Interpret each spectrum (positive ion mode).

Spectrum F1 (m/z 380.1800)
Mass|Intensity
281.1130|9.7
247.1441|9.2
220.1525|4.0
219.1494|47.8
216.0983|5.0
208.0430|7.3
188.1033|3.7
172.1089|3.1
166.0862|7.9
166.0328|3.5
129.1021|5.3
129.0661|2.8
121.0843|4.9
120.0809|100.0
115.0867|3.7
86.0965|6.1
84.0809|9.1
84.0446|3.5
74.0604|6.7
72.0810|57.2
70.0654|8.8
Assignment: [M+H]+ of C18H25N3O6; a weak lead is Val-Phe-Asp, CC(C)C(N)C(=O)NC(Cc1ccccc1)C(=O)NC(CC(=O)O)C(=O)O or something close to it. Class: Polypeptides. (p = 0.62). RT 65 s.
Peaks: m/z 70.0654 C4H8N+ | m/z 72.0810 C4H10N+ | m/z 74.0604 C3H8NO+ | m/z 84.0809 C5H10N+ | m/z 86.0965 C5H12N+ | m/z 120.0809 C8H10N+ | m/z 129.1021 C6H13N2O+ | m/z 166.0862 C9H12NO2+ | m/z 216.0983 C8H14N3O4+ | m/z 219.1494 C13H19N2O+ | m/z 247.1441 C14H19N2O2+ | m/z 281.1130 C13H17N2O5+ loss of C5H9NO
Possible structures for C18H25N3O6 [M+H]+ (probability): Val-Phe-Asp, CC(C)C(N)C(=O)NC(Cc1ccccc1)C(=O)NC(CC(=O)O)C(=O)O (62%) | something else (38%)

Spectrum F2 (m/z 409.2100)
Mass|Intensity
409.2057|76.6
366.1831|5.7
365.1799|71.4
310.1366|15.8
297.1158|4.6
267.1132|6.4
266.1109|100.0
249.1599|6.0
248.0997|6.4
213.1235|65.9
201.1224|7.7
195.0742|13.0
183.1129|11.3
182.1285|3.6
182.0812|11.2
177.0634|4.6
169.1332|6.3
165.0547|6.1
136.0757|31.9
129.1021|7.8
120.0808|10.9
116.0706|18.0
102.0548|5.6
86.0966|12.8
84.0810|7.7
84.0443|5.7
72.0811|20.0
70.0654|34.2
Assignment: Low-mass fragments fit 136.0757 C8H10NO+, 120.0808 C8H10N+, 116.0706 C5H10NO2+, 102.0548 C4H8NO2+, 86.0966 C5H12N+, 84.0810 C5H10N+, 84.0443 C4H6NO+, 72.0811 C4H10N+, 70.0654 C4H8N+. Possible markers: 136.0757 (tyrosine immonium), 70.0654 (proline immonium). Formula: undetermined. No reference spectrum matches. RT 60 s.

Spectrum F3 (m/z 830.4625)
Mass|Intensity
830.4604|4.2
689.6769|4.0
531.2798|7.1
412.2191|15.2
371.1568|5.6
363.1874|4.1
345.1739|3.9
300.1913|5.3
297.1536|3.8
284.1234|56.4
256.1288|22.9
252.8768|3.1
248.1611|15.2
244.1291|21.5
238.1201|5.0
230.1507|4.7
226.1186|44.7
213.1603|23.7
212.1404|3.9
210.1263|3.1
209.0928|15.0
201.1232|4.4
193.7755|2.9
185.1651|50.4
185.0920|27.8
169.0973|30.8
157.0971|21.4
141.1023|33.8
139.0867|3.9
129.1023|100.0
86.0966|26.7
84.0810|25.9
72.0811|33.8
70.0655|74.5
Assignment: Low-mass fragments fit 169.0973 C8H13N2O2+, 141.1023 C7H13N2O+, 129.1023 C6H13N2O+, 86.0966 C5H12N+, 84.0810 C5H10N+, 72.0811 C4H10N+, 70.0655 C4H8N+. Possible markers: 86.0966 (leucine or isoleucine immonium), 84.0810 (lysine or pipecolate immonium), 70.0655 (proline immonium). Formula: undetermined. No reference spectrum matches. RT 70 s.

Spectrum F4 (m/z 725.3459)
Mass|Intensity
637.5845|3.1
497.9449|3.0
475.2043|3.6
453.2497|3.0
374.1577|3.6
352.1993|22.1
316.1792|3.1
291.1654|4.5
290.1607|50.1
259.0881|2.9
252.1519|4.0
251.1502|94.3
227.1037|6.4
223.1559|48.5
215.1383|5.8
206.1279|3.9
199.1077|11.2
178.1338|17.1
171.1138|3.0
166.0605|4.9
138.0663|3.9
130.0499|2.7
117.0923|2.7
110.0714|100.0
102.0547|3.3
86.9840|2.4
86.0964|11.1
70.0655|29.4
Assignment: Low-mass fragments fit 110.0714 C5H8N3+, 86.0964 C5H12N+, 70.0655 C4H8N+. Possible markers: 110.0714 (histidine immonium), 70.0655 (proline immonium). Formula: undetermined. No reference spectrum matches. RT 66 s.

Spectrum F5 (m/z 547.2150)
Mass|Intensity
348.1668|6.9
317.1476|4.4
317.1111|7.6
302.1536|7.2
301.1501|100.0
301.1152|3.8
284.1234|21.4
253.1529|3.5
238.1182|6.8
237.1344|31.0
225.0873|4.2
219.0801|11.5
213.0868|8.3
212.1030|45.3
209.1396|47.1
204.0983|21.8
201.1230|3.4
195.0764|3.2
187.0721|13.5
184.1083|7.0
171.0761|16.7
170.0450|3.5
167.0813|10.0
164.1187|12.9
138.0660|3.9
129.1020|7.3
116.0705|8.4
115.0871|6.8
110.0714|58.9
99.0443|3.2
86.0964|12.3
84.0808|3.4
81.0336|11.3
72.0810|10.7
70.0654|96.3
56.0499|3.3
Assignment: C21H35N6O9S+; most likely C21H34N6O9S as [M+H]+. No structure assigned. Class: Polypeptides. (p = 0.87). RT 61 s.
Peaks: m/z 70.0654 C4H8N+ | m/z 72.0810 C4H10N+ | m/z 81.0336 C5H5O+ | m/z 86.0964 C5H12N+ | m/z 110.0714 C5H8N3+ | m/z 115.0871 C5H11N2O+ | m/z 116.0705 C5H10NO2+ | m/z 129.1020 C6H13N2O+ | m/z 164.1187 C9H14N3+ | m/z 167.0813 C8H11N2O2+ | m/z 171.0761 C7H11N2O3+ | m/z 184.1083 C8H14N3O2+ | m/z 204.0983 C7H14N3O4+ | m/z 209.1396 C10H17N4O+ | m/z 212.1030 C9H14N3O3+ | m/z 213.0868 C9H13N2O4+ | m/z 238.1182 C11H16N3O3+ | m/z 284.1234 C12H18N3O5+ | m/z 317.1476 C9H25N4O6S+
Possible structures for C21H34N6O9S [M+H]+ (probability): CSCCC(NC(=O)C(N)CC(=O)O)C(=O)N1CCCC1C(=O)NC(CC(N)=O)C(=O)NC(C)C(=O)O (in silico) (14%) | CSCCC(N)C(=O)NC(CC(=O)O)C(=O)N1CCCC1C(=O)NC(CC(N)=O)C(=O)NC(C)C(=O)O (in silico) (3%) | something else (83%)

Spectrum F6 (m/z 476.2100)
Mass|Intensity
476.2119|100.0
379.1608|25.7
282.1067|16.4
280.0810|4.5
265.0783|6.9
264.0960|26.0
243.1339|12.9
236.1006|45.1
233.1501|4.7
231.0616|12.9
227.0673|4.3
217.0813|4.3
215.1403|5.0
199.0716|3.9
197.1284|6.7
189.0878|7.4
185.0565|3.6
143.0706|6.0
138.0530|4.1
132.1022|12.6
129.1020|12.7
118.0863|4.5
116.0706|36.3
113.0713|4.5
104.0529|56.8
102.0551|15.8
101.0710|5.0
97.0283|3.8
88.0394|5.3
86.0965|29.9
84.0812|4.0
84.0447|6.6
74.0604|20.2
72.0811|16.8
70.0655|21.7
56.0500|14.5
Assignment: Ion formula probably C20H31N5NaO7+. A better scan would help confirm this. (p = 0.67). RT 68 s.
Peaks: m/z 56.0500 C3H6N+ | m/z 70.0655 C4H8N+ | m/z 72.0811 C4H10N+ | m/z 74.0604 C3H8NO+ | m/z 84.0447 C4H6NO+ | m/z 84.0812 C5H10N+ | m/z 86.0965 C5H12N+ | m/z 88.0394 C3H6NO2+ | m/z 97.0283 C5H5O2+ | m/z 101.0710 C4H9N2O+ | m/z 102.0551 C4H8NO2+ | m/z 113.0713 C5H9N2O+ | m/z 116.0706 C5H10NO2+ | m/z 118.0863 C5H12NO2+ | m/z 129.1020 C6H13N2O+ | m/z 132.1022 C6H14NO2+ | m/z 138.0530 C5H9NNaO2+ | m/z 143.0706 C7H11O3+ | m/z 197.1284 C10H17N2O2+ | m/z 199.0716 C8H11N2O4+ | m/z 215.1403 C13H20NaO+ | m/z 217.0813 C8H13N2O5+ | m/z 231.0616 C8H11N2O6+ | m/z 236.1006 C9H15N3NaO3+ | m/z 243.1339 C11H19N2O4+ | m/z 264.0960 C10H15N3NaO4+ | m/z 280.0810 C13H14NO6+ | m/z 282.1067 C10H17N3NaO5+ | m/z 476.2119 C20H31N5NaO7+ (precursor)
Possible structures for C20H31N5O7 [M+Na]+ (probability): NC(=O)CCC(NC(=O)C1CC(O)CN1)C(=O)N1CCCC1C(=O)N1CCCC1C(=O)O (in silico) (7%) | CC(=O)NC(C)C(=O)NC(CCC(N)=O)C(=O)N1CCCC1C(=O)N1CCCC1C(=O)O (in silico) (3%) | something else (90%)

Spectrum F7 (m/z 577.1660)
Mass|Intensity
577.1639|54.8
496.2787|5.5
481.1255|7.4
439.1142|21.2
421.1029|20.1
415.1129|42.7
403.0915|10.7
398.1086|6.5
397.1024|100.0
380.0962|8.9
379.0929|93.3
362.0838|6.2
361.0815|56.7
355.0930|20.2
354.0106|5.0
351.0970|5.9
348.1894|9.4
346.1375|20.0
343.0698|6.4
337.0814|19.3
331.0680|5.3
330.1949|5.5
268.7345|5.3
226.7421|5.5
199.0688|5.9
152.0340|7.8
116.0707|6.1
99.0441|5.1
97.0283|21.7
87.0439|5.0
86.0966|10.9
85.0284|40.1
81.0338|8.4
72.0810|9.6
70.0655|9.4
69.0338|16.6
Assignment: Precursor loses C6H10O5 to 415.1129, C6H12O6 to 397.1024. Low-mass fragments fit 116.0707 C5H10NO2+, 99.0441 C5H7O2+, 87.0439 C4H7O2+, 86.0966 C5H12N+, 85.0284 C4H5O2+, 81.0338 C5H5O+, 72.0810 C4H10N+, 70.0655 C4H8N+, 69.0338 C4H5O+. Ranked ion formulas (unconfirmed): C18H35N4O13P2+ (100% of fragment height). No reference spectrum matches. RT 60 s.

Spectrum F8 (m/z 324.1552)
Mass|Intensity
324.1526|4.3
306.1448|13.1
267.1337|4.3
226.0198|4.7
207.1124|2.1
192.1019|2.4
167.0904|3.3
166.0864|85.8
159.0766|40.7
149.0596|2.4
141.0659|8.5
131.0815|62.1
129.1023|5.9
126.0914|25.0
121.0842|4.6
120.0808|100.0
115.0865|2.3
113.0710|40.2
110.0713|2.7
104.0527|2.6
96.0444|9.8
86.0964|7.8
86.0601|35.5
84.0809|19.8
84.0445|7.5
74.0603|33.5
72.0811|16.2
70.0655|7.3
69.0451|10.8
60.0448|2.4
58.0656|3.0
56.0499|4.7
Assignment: [M+H]+ of C15H21N3O5; a weak lead is Gly-Thr-Phe, CC(O)C(NC(=O)CN)C(=O)NC(Cc1ccccc1)C(=O)O or something close to it. Class: Carboxylic acids and derivatives. (p = 0.62). RT 60 s.
Peaks: m/z 56.0499 C3H6N+ | m/z 69.0451 C3H5N2+ | m/z 70.0655 C4H8N+ | m/z 72.0811 C4H10N+ | m/z 74.0603 C3H8NO+ | m/z 84.0445 C4H6NO+ | m/z 84.0809 C5H10N+ | m/z 86.0601 C4H8NO+ | m/z 86.0964 C5H12N+ | m/z 96.0444 C5H6NO+ | m/z 113.0710 C5H9N2O+ | m/z 120.0808 C8H10N+ | m/z 126.0914 C7H12NO+ | m/z 129.1023 C6H13N2O+ | m/z 131.0815 C5H11N2O2+ | m/z 141.0659 C6H9N2O2+ | m/z 159.0766 C6H11N2O3+ | m/z 166.0864 C9H12NO2+ | m/z 267.1337 C13H19N2O4+ loss of C2H3NO | m/z 306.1448 C15H20N3O4+ loss of H2O | m/z 324.1526 C15H22N3O5+ (precursor)
Possible structures for C15H21N3O5 [M+H]+ (probability): Gly-Thr-Phe, CC(O)C(NC(=O)CN)C(=O)NC(Cc1ccccc1)C(=O)O (62%) | Thr-Gly-Phe, CC(O)C(N)C(=O)NCC(=O)NC(Cc1ccccc1)C(=O)O (5%) | something else (33%)

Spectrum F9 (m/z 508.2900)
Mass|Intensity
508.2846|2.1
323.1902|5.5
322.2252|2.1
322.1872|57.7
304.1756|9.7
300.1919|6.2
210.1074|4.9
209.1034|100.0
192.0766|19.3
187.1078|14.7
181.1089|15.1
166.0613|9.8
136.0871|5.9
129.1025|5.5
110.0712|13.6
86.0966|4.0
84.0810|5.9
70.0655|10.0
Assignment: C23H38N7O6+; most likely C23H37N7O6 as [M+H]+. No structure assigned. Class: Polypeptides. (p = 0.82). RT 67 s.
Peaks: m/z 70.0655 C4H8N+ | m/z 84.0810 C5H10N+ | m/z 110.0712 C5H8N3+ | m/z 129.1025 C6H13N2O+ | m/z 136.0871 C7H10N3+ | m/z 166.0613 C7H8N3O2+ | m/z 181.1089 C8H13N4O+ | m/z 187.1078 C8H15N2O3+ | m/z 192.0766 C9H10N3O2+ | m/z 209.1034 C9H13N4O2+ | m/z 322.1872 C15H24N5O3+ | m/z 508.2846 C23H38N7O6+ (precursor)

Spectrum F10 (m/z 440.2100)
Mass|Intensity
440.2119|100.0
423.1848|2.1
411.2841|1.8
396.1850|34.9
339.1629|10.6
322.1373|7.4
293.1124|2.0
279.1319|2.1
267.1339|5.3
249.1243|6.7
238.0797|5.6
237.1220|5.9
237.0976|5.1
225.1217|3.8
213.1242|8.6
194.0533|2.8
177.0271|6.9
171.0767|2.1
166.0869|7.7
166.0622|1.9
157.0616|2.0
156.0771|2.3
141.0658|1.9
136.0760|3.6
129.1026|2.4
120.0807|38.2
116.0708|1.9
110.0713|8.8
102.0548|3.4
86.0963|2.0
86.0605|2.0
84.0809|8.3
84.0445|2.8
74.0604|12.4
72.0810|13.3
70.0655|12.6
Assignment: C17H31N5NaO7+; most likely C17H31N5O7 as [M+Na]+. No structure assigned. This ion alone may not settle the call. (p = 0.78). RT 68 s.
Peaks: m/z 70.0655 C4H8N+ | m/z 72.0810 C4H10N+ | m/z 74.0604 C3H8NO+ | m/z 84.0445 C4H6NO+ | m/z 84.0809 C5H10N+ | m/z 86.0605 C4H8NO+ | m/z 86.0963 C5H12N+ | m/z 102.0548 C4H8NO2+ | m/z 110.0713 C5H8N3+ | m/z 116.0708 C5H10NO2+ | m/z 120.0807 C8H10N+ | m/z 129.1026 C6H13N2O+ | m/z 136.0760 C8H10NO+ | m/z 141.0658 C6H9N2O2+ | m/z 156.0771 C6H10N3O2+ | m/z 166.0869 C9H12NO2+ | m/z 171.0767 C7H11N2O3+ | m/z 177.0271 C6H6N2NaO3+ | m/z 194.0533 C6H9N3NaO3+ | m/z 225.1217 C9H18N2NaO3+ | m/z 238.0797 C8H13N3NaO4+ | m/z 267.1339 C13H19N2O4+ | m/z 279.1319 C12H20N2NaO4+ | m/z 339.1629 C13H24N4NaO5+ | m/z 396.1850 C15H27N5NaO6+ loss of C2H4O | m/z 423.1848 C17H28N4NaO7+ loss of NH3 | m/z 440.2119 C17H31N5NaO7+ (precursor)

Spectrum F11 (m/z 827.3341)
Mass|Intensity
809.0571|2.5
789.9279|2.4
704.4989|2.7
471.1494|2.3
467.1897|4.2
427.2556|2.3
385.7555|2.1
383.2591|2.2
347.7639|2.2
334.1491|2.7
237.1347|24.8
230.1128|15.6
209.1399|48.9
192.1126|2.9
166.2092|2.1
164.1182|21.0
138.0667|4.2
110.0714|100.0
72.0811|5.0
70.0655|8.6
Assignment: Low-mass fragments fit 164.1182 C9H14N3+, 110.0714 C5H8N3+, 70.0655 C4H8N+. Possible markers: 110.0714 (histidine immonium). Formula: undetermined. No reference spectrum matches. RT 67 s.

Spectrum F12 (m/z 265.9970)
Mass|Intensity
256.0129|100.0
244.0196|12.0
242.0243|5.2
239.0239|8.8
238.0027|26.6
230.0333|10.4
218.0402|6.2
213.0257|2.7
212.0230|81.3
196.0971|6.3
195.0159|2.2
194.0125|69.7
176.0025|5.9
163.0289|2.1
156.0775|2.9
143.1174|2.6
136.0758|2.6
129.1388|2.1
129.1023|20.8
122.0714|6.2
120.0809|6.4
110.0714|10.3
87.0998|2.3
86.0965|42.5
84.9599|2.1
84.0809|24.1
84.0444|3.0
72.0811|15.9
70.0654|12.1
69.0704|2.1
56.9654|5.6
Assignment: Precursor loses CO to 238.0027. Formula: undetermined. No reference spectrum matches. RT 69 s.

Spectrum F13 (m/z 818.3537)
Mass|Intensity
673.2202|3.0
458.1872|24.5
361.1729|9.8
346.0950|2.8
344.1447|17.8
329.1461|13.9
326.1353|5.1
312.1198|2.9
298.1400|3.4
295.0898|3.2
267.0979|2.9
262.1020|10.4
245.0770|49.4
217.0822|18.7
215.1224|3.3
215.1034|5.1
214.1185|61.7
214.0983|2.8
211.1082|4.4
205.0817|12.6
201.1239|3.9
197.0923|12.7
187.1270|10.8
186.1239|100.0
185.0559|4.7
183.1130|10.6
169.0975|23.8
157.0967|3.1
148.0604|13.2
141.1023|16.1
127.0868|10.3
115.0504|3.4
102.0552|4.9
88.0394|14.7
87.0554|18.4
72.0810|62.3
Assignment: Low-mass fragments fit 169.0975 C8H13N2O2+, 141.1023 C7H13N2O+, 127.0868 C6H11N2O+, 88.0394 C3H6NO2+, 87.0554 C3H7N2O+, 72.0810 C4H10N+. Formula: undetermined. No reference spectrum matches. RT 64 s.

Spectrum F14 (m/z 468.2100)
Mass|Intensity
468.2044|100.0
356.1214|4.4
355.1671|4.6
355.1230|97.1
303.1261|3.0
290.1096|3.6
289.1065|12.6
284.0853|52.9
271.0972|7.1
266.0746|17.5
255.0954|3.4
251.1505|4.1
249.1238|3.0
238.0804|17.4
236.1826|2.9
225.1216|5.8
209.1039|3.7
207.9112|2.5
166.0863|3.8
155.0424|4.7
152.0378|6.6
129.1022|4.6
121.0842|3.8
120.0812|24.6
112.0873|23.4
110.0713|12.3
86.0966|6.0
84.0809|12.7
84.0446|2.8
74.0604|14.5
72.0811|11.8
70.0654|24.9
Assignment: Low-mass fragments fit 120.0812 C8H10N+, 110.0713 C5H8N3+, 86.0966 C5H12N+, 84.0809 C5H10N+, 74.0604 C3H8NO+, 72.0811 C4H10N+, 70.0654 C4H8N+. Possible markers: 120.0812 (phenylalanine immonium), 70.0654 (proline immonium). Formula: undetermined. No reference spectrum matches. RT 69 s.

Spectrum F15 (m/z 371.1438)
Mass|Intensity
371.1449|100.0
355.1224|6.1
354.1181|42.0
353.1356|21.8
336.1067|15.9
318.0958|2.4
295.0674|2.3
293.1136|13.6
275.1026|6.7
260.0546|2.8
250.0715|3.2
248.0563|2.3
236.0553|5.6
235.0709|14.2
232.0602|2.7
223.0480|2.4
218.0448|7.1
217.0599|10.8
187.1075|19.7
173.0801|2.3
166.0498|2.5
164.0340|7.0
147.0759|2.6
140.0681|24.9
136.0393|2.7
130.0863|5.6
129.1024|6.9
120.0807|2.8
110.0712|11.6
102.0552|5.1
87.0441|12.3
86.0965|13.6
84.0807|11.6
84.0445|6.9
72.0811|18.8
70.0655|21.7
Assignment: Precursor loses NH3 to 354.1181, H2O + NH3 to 336.1067. Low-mass fragments fit 147.0759 C5H11N2O3+, 130.0863 C6H12NO2+, 129.1024 C6H13N2O+, 120.0807 C8H10N+, 110.0712 C5H8N3+, 102.0552 C4H8NO2+, 87.0441 C4H7O2+, 86.0965 C5H12N+, 84.0807 C5H10N+, 84.0445 C4H6NO+, 72.0811 C4H10N+, 70.0655 C4H8N+. Possible markers: 110.0712 (histidine immonium), 86.0965 (leucine or isoleucine immonium), 84.0807 (lysine or pipecolate immonium). Formula: undetermined. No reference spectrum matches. RT 60 s.

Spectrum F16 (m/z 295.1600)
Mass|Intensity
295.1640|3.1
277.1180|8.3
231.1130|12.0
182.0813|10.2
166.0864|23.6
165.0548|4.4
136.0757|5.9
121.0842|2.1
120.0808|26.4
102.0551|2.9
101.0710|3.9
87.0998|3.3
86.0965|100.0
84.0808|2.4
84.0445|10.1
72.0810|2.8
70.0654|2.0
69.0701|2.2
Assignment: Low-mass fragments fit 136.0757 C8H10NO+, 120.0808 C8H10N+, 86.0965 C5H12N+, 84.0445 C4H6NO+. Possible markers: 120.0808 (phenylalanine immonium), 86.0965 (leucine or isoleucine immonium). Formula: undetermined. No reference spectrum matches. RT 63 s.

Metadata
Organism: Homo sapiens
Instrument: Q Exactive
Preparation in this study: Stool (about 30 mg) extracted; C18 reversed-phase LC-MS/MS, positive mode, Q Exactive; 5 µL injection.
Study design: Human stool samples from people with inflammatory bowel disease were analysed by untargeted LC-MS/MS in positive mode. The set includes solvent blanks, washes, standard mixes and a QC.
Sample: material: feces; clinical group: inflammatory bowel disease; method: C18 reversed-phase, positive mode, Q Exactive
Project: SEED - Hyperbaric
Accession: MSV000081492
